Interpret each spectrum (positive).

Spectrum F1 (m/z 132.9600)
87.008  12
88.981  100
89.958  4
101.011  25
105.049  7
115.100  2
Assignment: Reads as inorganic or metal-containing ion. This scan alone may not settle the call. Observed at 1130 s.

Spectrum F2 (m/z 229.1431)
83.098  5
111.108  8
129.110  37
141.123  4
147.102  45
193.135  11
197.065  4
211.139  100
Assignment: Ion formula probably C12H21O4+. This scan alone may not settle the call. Some main peaks are unassigned, so the spectrum may be mixed. Observed at 1166 s.

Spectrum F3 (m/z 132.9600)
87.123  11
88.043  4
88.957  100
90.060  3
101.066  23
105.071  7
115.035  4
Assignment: Reads as inorganic or metal-containing ion. This scan alone may not settle the call. Observed at 1174 s.

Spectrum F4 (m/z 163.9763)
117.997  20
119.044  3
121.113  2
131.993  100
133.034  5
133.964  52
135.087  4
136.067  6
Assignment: Reads as inorganic or metal-containing ion. This scan alone may not settle the call. Observed at 1186 s.

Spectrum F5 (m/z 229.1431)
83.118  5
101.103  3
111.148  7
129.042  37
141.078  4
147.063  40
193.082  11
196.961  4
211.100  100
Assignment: Composition C12H21O4+; not identified further. This scan alone may not settle the call. Some main peaks are unassigned, so the spectrum may be mixed. Observed at 1188 s.

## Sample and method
Species: Homo sapiens
Instrument: LTQ Orbitrap Velos (Thermo Scientific)
Material: maternal plasma
Study: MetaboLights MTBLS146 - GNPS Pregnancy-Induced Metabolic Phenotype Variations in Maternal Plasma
